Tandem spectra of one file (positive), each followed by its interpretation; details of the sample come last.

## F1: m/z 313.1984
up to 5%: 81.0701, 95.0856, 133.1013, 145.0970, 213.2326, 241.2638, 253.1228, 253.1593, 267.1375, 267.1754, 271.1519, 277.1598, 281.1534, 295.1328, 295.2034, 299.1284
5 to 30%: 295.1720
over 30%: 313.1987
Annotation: Neutral losses: C3H6 to 271.1519. Low-mass fragments fit 133.1013 C10H13+, 95.0856 C7H11+, 81.0701 C6H9+. Retention time: 1057 s.

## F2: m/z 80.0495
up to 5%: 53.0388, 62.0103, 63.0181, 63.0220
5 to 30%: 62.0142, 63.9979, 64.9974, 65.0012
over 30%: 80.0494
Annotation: Ion formula probably C5H6N+. Retention time: 1059 s.

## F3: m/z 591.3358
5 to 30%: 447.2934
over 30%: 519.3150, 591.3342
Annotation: Ion formula probably C27H52NaO12+. Retention time: 1061 s.
Annotated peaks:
  m/z 447.2934 C21H44NaO8+
  m/z 519.3150 C24H48NaO10+ (C3H4O2 lost)
  m/z 591.3342 C27H52NaO12+ (precursor)

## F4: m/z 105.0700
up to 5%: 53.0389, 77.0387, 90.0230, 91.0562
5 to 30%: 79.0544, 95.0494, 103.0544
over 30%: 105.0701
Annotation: The ion is C8H9+. Retention time: 1065 s.

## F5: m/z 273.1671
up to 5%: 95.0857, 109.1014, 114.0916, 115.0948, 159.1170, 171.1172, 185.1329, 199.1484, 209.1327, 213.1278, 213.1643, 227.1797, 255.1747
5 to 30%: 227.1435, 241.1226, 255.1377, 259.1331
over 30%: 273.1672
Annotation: Low-mass fragments fit 171.1172 C13H15+, 159.1170 C12H15+, 114.0916 C6H12NO+, 109.1014 C8H13+, 95.0857 C7H11+. Retention time: 1065 s.

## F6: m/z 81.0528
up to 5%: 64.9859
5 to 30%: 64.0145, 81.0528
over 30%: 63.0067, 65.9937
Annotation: Ion formula probably C5H6N+. The selected precursor is its M+1 isotope peak. Retention time: 1066 s.

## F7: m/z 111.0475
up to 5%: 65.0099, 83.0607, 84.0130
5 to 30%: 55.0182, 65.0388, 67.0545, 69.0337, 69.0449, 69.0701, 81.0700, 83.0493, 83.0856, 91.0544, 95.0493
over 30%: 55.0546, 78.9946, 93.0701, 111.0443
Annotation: Unassigned. Retention time: 1067 s.

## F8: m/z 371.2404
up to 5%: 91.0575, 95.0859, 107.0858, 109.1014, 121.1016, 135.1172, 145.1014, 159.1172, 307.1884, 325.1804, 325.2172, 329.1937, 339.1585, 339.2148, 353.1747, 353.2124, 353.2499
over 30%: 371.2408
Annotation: Ion formula probably C18H36NaO6+. A better scan would help confirm this. Retention time: 1070 s.
Annotated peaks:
  m/z 95.0859 C7H11+
  m/z 107.0858 C8H11+
  m/z 109.1014 C8H13+
  m/z 121.1016 C9H13+
  m/z 135.1172 C10H15+
  m/z 145.1014 C11H13+
  m/z 159.1172 C12H15+
  m/z 329.1937 C15H30NaO6+ (C3H6 lost)
  m/z 339.2148 C17H32NaO5+ (CH4O lost)
  m/z 371.2408 C18H36NaO6+ (precursor)

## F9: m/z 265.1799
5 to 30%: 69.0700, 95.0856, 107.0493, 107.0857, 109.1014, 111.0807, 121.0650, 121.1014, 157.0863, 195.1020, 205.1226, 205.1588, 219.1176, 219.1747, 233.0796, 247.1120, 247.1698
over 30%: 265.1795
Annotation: The ion is C16H25O3+. A better scan would help confirm this. Retention time: 1071 s.
Annotated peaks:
  m/z 69.0700 C5H9+
  m/z 95.0856 C7H11+
  m/z 107.0493 C7H7O+
  m/z 107.0857 C8H11+
  m/z 109.1014 C8H13+
  m/z 111.0807 C7H11O+
  m/z 121.0650 C8H9O+
  m/z 121.1014 C9H13+
  m/z 157.0863 C8H13O3+
  m/z 195.1020 C11H15O3+ (C5H10 lost)
  m/z 205.1226 C13H17O2+ (C3H8O lost)
  m/z 205.1588 C14H21O+ (C2H4O2 lost)
  m/z 219.1747 C15H23O+ (CH2O2 lost)
  m/z 247.1698 C16H23O2+ (H2O lost)
  m/z 265.1795 C16H25O3+ (precursor)

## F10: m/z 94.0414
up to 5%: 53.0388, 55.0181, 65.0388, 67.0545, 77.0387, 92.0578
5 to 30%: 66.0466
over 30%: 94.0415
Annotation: Neutral losses: CO to 66.0466. Low-mass fragments fit 65.0388 C5H5+. Retention time: 1074 s.

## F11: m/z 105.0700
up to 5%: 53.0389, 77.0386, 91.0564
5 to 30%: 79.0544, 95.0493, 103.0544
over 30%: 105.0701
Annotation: The ion is C8H9+. Retention time: 1075 s.

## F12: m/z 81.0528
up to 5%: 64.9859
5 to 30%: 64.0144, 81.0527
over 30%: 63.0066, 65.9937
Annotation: Ion formula probably C5H6N+. The selected precursor is its M+1 isotope peak. Retention time: 1077 s.

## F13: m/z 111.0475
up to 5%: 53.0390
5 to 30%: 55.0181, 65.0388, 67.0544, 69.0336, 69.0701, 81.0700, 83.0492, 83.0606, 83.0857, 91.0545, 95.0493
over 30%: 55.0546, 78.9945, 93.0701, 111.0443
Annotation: Unknown. Retention time: 1077 s.

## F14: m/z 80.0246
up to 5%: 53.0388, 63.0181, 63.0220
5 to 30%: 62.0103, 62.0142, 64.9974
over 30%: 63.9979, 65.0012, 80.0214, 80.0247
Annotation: The ion is C2H7OS+. The selected precursor is its M+1 isotope peak. Retention time: 1079 s.

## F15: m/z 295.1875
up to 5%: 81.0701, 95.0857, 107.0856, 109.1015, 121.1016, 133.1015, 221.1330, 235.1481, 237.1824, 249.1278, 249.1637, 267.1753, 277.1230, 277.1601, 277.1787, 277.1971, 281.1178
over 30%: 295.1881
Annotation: Low-mass fragments fit 109.1015 C8H13+, 95.0857 C7H11+, 81.0701 C6H9+. Retention time: 1079 s.

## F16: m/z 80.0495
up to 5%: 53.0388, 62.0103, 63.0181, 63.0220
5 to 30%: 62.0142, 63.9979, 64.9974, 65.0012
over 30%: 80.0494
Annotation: Ion formula probably C5H6N+. Retention time: 1080 s.

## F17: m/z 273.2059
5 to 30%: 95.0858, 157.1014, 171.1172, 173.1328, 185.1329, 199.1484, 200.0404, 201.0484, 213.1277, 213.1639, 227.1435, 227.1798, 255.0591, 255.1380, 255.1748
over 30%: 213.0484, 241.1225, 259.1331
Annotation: Ion formula probably C15H29O4+. The call may need more than this one scan. Retention time: 1082 s.

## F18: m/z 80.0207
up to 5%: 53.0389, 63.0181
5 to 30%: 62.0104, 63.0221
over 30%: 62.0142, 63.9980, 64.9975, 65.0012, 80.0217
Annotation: Neutral losses: H2O to 62.0104. Retention time: 1083 s.

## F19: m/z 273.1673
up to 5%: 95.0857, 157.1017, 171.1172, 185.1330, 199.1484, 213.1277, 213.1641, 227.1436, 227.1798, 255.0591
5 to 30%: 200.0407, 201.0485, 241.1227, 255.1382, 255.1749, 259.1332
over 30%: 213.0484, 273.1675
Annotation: Low-mass fragments fit 171.1172 C13H15+, 157.1017 C12H13+, 95.0857 C7H11+. Retention time: 1083 s.

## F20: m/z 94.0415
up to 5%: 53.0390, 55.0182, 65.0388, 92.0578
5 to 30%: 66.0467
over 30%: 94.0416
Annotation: Neutral losses: CO to 66.0467. Low-mass fragments fit 65.0388 C5H5+, 53.0390 C4H5+. Retention time: 1085 s.

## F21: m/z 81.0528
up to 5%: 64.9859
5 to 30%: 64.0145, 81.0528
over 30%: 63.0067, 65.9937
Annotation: Ion formula probably C5H6N+. The selected precursor is its M+1 isotope peak. Retention time: 1088 s.

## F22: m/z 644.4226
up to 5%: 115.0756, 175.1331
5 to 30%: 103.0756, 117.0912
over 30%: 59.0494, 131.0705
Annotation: Likely formula C30H58O13 ([M+NH4]+, ion C30H62NO13+). Retention time: 1089 s.
Annotated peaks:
  m/z 59.0494 C3H7O+
  m/z 103.0756 C5H11O2+
  m/z 117.0912 C6H13O2+
  m/z 131.0705 C6H11O3+

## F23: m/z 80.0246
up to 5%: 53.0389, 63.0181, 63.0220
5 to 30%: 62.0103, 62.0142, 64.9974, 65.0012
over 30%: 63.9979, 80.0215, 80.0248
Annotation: The ion is C2H7OS+. The selected precursor is its M+1 isotope peak. Retention time: 1090 s.

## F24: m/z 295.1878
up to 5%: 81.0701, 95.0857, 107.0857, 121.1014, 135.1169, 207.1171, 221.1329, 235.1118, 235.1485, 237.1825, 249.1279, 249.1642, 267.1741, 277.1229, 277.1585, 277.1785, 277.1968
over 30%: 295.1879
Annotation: Ion formula probably C15H28NaO4+. Another ion of the same compound would help confirm this. Retention time: 1090 s.

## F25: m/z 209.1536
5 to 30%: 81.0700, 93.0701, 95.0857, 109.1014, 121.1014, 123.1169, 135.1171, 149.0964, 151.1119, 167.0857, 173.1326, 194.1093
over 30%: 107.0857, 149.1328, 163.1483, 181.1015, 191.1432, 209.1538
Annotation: The ion is C13H21O2+. Retention time: 1091 s.
Annotated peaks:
  m/z 81.0700 C6H9+
  m/z 93.0701 C7H9+
  m/z 95.0857 C7H11+
  m/z 107.0857 C8H11+
  m/z 109.1014 C8H13+
  m/z 121.1014 C9H13+ (C4H8O2 lost)
  m/z 123.1169 C9H15+ (C4H6O2 lost)
  m/z 135.1171 C10H15+ (C3H6O2 lost)
  m/z 149.0964 C10H13O+ (C3H8O lost)
  m/z 149.1328 C11H17+ (C2H4O2 lost)
  m/z 151.1119 C10H15O+ (C3H6O lost)
  m/z 163.1483 C12H19+ (CH2O2 lost)
  m/z 173.1326 C13H17+ (2 H2O lost)
  m/z 191.1432 C13H19O+ (H2O lost)
  m/z 209.1538 C13H21O2+ (precursor)

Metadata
Acquired on: Q Exactive HF
This injection: material: river surface water; extract: solid-phase extraction (HLB disk), acetonitrile/water 10:90; method: LC-HRMS Q Exactive HF, positive mode; setting: river, Luxembourg monitoring
Project: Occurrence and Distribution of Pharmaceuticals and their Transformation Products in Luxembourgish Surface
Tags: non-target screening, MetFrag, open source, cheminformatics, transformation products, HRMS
